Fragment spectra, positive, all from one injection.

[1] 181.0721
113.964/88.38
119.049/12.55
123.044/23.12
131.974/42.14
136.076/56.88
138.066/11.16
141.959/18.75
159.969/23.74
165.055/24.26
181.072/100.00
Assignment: Best ion formula, uncertain: C7H9N4O2+. Observed at 32 s.

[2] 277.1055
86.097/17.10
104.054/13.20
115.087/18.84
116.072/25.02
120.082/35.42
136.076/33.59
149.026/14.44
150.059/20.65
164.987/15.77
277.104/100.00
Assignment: Small ions: 136.076 C8H10NO+, 115.087 C5H11N2O+, 86.097 C5H12N+. Commonly read as 136.076 (tyrosine immonium), 86.097 (leucine or isoleucine immonium), though other structures fit. Formula: undetermined. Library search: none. Observed at 32 s.

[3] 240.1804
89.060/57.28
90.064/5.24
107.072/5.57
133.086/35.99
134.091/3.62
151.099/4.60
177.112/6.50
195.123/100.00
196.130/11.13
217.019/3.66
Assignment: Likely 3,6,9,12-Tetraoxatetradecan-1-ol, CCOCCOCCOCCOCCO (C10H22O5, [M+NH4]+). Likely class: Organooxygen compounds. This scan alone may not settle the call. Observed at 33 s.
Assigned peaks: 89.060 C4H9O2+; 177.112 C8H17O4+; 195.123 C8H19O5+
Structure candidates for C10H22O5 [M+NH4]+, most likely first: 0.72 3,6,9,12-Tetraoxatetradecan-1-ol, CCOCCOCCOCCOCCO; 0.28 something else

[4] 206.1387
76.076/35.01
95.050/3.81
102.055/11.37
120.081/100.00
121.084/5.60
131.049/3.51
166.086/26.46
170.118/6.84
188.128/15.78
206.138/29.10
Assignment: Likely Dexpanthenol, CC(C)(CO)C(O)C(=O)NCCCO (C9H19NO4, [M+H]+). Observed at 33 s.
Assigned peaks: 76.076 C3H10NO+; 102.055 C4H8NO2+; 120.081 C8H10N+; 170.118 C9H16NO2+; 188.128 C9H18NO3+; 206.138 C9H20NO4+ (precursor)
Structure candidates for C9H19NO4 [M+H]+, most likely first: 0.74 Dexpanthenol, CC(C)(CO)C(O)C(=O)NCCCO; 0.26 something else

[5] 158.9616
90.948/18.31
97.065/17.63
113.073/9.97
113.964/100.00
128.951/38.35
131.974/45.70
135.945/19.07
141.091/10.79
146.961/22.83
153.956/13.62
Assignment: Reads as inorganic or metal-containing ion. Observed at 34 s.

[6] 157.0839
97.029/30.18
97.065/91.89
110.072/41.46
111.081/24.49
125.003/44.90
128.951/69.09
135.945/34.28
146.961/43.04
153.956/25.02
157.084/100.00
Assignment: Best ion formula, uncertain: C6H14NaO3+. The call may need more than this one scan. Some main peaks are unassigned, so the spectrum may be mixed. Observed at 38 s.

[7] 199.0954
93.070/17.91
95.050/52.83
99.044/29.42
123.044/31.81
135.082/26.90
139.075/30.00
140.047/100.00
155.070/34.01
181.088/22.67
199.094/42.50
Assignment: Likely formula C10H14O4 ([M+H]+, ion C10H15O4+). This scan alone may not settle the call. Observed at 38 s.
Assigned peaks: 93.070 C7H9+; 95.050 C6H7O+; 99.044 C5H7O2+; 123.044 C7H7O2+; 139.075 C8H11O2+; 140.047 C7H8O3+•; 155.070 C8H11O3+

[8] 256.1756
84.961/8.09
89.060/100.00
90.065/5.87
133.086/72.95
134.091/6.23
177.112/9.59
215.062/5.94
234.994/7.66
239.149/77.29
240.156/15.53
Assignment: Best ion formula, uncertain: C10H26NO6+. This scan alone may not settle the call. Observed at 38 s.
Assigned peaks: 89.060 C4H9O2+; 133.086 C6H13O3+; 177.112 C8H17O4+; 239.149 C10H23O6+
Structure candidates for C10H22O6 [M+NH4]+, most likely first: 0.14 pentaethylene glycol, OCCOCCOCCOCCOCCO; 0.86 something else

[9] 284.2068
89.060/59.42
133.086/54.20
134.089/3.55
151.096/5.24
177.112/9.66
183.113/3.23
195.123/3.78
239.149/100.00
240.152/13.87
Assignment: [M+NH4]+ of C12H26O6; best candidate, uncertain: 3,6,9,12,15-Pentaoxaheptadecan-1-ol, CCOCCOCCOCCOCCOCCO. Likely class: Organooxygen compounds. Observed at 40 s.
Assigned peaks: 89.060 C4H9O2+; 133.086 C6H13O3+; 151.096 C6H15O4+; 239.149 C10H23O6+
Structure candidates for C12H26O6 [M+NH4]+, most likely first: 0.55 3,6,9,12,15-Pentaoxaheptadecan-1-ol, CCOCCOCCOCCOCCOCCO; 0.45 something else

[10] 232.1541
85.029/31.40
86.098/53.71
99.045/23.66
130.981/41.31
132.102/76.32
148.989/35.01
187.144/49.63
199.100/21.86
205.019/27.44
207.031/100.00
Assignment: Best ion formula, uncertain: C11H22NO4+. Some main peaks are unassigned, so the spectrum may be mixed. Observed at 42 s.

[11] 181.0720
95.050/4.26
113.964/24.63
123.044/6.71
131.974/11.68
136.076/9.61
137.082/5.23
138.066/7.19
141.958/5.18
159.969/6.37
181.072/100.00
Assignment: Best ion formula, uncertain: C7H9N4O2+. Observed at 43 s.

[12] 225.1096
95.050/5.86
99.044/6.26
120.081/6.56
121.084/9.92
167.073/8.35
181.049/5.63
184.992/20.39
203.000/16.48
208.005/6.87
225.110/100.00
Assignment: Small ions: 120.081 C8H10N+, 99.044 C5H7O2+. Commonly read as 120.081 (phenylalanine immonium), though other structures fit. Formula: undetermined. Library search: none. Observed at 43 s.

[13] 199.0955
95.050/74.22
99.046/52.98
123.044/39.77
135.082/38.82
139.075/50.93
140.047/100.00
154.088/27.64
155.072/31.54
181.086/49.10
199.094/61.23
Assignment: Precursor loses H2O to 181.086, C2H4O2 to 139.075. Small ions: 123.044 C7H7O2+, 95.050 C6H7O+. Formula: undetermined. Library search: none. Observed at 44 s.

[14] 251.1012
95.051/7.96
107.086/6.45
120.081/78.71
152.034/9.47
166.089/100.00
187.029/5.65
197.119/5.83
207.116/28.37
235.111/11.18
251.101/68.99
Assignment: Small ions: 120.081 C8H10N+. Commonly read as 120.081 (phenylalanine immonium), though other structures fit. Formula: undetermined. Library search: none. Observed at 44 s.

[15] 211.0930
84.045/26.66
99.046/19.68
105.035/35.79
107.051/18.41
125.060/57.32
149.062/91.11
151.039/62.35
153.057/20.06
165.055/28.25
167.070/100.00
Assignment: Formula: undetermined. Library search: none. Observed at 45 s.

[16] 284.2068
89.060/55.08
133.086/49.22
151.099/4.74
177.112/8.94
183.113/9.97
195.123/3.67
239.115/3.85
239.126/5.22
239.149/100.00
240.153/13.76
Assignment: [M+NH4]+ of C12H26O6; best candidate, uncertain: 3,6,9,12,15-Pentaoxaheptadecan-1-ol, CCOCCOCCOCCOCCOCCO. Likely class: Organooxygen compounds. Observed at 45 s.
Assigned peaks: 89.060 C4H9O2+; 133.086 C6H13O3+; 239.149 C10H23O6+
Structure candidates for C12H26O6 [M+NH4]+, most likely first: 0.54 3,6,9,12,15-Pentaoxaheptadecan-1-ol, CCOCCOCCOCCOCCOCCO; 0.46 something else

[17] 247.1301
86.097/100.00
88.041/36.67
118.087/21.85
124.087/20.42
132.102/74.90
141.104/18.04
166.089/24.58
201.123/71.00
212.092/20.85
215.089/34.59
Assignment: Likely formula C10H18N2O5 ([M+H]+, ion C10H19N2O5+). Likely class: Carboxylic acids and derivatives. Observed at 45 s.
Assigned peaks: 86.097 C5H12N+; 118.087 C5H12NO2+; 132.102 C6H14NO2+; 201.123 C9H17N2O3+; 212.092 C10H14NO4+
Structure candidates for C10H18N2O5 [M+H]+, most likely first: 0.30 aspartylleucine, CC(C)CC(NC(=O)C(N)CC(=O)O)C(=O)O; 0.23 Asp-Ile, CCC(C)C(NC(=O)C(N)CC(=O)O)C(=O)O; 0.47 something else

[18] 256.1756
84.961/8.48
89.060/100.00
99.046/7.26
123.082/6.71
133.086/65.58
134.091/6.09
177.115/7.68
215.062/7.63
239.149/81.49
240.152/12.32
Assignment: Best ion formula, uncertain: C10H26NO6+. This scan alone may not settle the call. Observed at 46 s.
Assigned peaks: 89.060 C4H9O2+; 133.086 C6H13O3+; 239.149 C10H23O6+
Structure candidates for C10H22O6 [M+NH4]+, most likely first: 0.14 pentaethylene glycol, OCCOCCOCCOCCOCCO; 0.86 something else

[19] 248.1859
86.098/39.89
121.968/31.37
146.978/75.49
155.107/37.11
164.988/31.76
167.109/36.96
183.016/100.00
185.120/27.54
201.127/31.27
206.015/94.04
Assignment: Best ion formula, uncertain: C12H26NO4+. This scan alone may not settle the call. Some main peaks are unassigned, so the spectrum may be mixed. Observed at 47 s.

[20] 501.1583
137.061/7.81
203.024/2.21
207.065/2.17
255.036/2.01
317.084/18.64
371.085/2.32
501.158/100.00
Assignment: Composition C20H30NaO13+; not identified further. This scan alone may not settle the call. Observed at 48 s.
Assigned peaks: 207.065 C11H11O4+; 255.036 C7H11O10+; 317.084 C11H18NaO9+; 501.158 C20H30NaO13+ (precursor)
Structure candidates for C20H30O13 [M+Na]+, most likely first: 0.33 Kelampayoside A, COc1cc(OC2OC(COC3OCC(O)(CO)C3O)C(O)C(O)C2O)cc(OC)c1OC; 0.03 COc1cc(OC2OC(COC3OCC(O)C(O)C3O)C(O)C(O)C2O)cc(OC)c1OC; 0.03 COc1cc(OC)c(OC2OC(COC3OCC(O)(CO)C3O)C(O)C(O)C2O)c(OC)c1; 0.61 something else

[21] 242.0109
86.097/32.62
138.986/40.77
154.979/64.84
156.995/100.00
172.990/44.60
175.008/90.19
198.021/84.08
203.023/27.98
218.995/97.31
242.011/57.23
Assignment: Likely iron adduct ion: FeC8H12NO4+. Observed at 48 s.

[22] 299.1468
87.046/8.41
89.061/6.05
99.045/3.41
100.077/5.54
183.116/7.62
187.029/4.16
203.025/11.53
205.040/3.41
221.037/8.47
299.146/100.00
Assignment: Best ion formula, uncertain: C13H24NaO6+. This scan alone may not settle the call. Observed at 48 s.

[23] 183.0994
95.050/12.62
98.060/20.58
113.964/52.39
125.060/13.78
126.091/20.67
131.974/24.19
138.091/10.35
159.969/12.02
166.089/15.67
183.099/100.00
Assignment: Composition C6H11N6O+; not identified further. Observed at 49 s.

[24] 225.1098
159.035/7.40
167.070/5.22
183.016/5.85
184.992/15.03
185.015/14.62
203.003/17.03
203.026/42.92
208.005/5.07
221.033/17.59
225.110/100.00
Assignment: Best ion formula, uncertain: C10H18NaO4+. Observed at 49 s.

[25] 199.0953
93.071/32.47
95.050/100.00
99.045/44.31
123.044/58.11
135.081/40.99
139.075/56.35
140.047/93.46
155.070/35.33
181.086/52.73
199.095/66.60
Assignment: Precursor loses H2O to 181.086, C2H4O2 to 139.075, CH2O2 + H2O to 135.081. Small ions: 155.070 C8H11O3+, 135.081 C9H11O+, 123.044 C7H7O2+, 99.045 C5H7O2+, 95.050 C6H7O+. Formula: undetermined. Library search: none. Observed at 49 s.

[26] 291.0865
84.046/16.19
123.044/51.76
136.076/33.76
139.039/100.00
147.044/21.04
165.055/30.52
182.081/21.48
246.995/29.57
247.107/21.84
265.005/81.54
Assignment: Likely epicatechin, Oc1cc(O)c2c(c1)OC(c1ccc(O)c(O)c1)C(O)C2 (C15H14O6, [M+H]+). Observed at 50 s.

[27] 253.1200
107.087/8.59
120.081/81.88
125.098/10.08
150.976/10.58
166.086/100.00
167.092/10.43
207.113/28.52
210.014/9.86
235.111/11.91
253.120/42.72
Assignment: Precursor loses H2O to 235.111. Small ions: 120.081 C8H10N+. Commonly read as 120.081 (phenylalanine immonium), though other structures fit. Formula: undetermined. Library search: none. Observed at 50 s.

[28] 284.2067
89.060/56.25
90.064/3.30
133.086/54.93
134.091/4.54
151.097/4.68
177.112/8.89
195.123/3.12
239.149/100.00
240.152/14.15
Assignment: [M+NH4]+ of C12H26O6; best candidate, uncertain: 3,6,9,12,15-Pentaoxaheptadecan-1-ol, CCOCCOCCOCCOCCOCCO. Likely class: Organooxygen compounds. Observed at 51 s.
Assigned peaks: 89.060 C4H9O2+; 133.086 C6H13O3+; 151.097 C6H15O4+; 239.149 C10H23O6+
Structure candidates for C12H26O6 [M+NH4]+, most likely first: 0.55 3,6,9,12,15-Pentaoxaheptadecan-1-ol, CCOCCOCCOCCOCCOCCO; 0.45 something else

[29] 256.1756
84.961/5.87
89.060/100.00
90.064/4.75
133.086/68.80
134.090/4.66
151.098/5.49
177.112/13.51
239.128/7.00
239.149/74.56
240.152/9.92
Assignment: Best ion formula, uncertain: C10H26NO6+. This scan alone may not settle the call. Observed at 51 s.
Assigned peaks: 89.060 C4H9O2+; 133.086 C6H13O3+; 177.112 C8H17O4+; 239.149 C10H23O6+
Structure candidates for C10H22O6 [M+NH4]+, most likely first: 0.14 pentaethylene glycol, OCCOCCOCCOCCOCCO; 0.86 something else

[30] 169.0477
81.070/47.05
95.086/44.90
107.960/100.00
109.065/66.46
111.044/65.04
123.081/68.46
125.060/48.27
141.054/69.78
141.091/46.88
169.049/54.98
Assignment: Small ions: 125.060 C7H9O2+. Formula: undetermined. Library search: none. Observed at 52 s.

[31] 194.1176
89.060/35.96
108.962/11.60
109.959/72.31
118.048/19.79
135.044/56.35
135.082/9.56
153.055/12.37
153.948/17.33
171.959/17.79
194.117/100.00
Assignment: Composition C11H16NO2+; not identified further. Observed at 52 s.

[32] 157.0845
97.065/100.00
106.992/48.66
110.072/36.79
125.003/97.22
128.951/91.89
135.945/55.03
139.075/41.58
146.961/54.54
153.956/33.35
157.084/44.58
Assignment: Small ions: 97.065 C6H9O+. Formula: undetermined. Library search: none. Observed at 52 s.

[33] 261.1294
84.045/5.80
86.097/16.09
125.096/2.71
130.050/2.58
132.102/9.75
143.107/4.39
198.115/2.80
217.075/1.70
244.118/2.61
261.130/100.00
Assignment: Reads as inorganic or metal-containing ion. This scan alone may not settle the call. Observed at 53 s.

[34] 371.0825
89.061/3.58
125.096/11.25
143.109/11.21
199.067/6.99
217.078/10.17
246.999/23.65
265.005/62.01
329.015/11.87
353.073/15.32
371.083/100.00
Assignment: Precursor loses H2O to 353.073. Candidate ion formulas, none certain: C19H13F2N2O4+ (65% of fragment height). If right, neutral C19H12F2N2O4, [M+H]+. Assuming C19H13F2N2O4+: fragment formulas: 353.073 C19H11F2N2O3+, 199.067 C12H8FN2+. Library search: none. Observed at 54 s.

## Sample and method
Listed for the study as a whole: Homo sapiens, environmental samples
Acquired on: Orbitrap (Q-Exactive)
Study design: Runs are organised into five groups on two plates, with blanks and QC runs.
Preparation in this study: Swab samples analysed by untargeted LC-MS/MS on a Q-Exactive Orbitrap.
Sample metadata: material: swab
MassIVE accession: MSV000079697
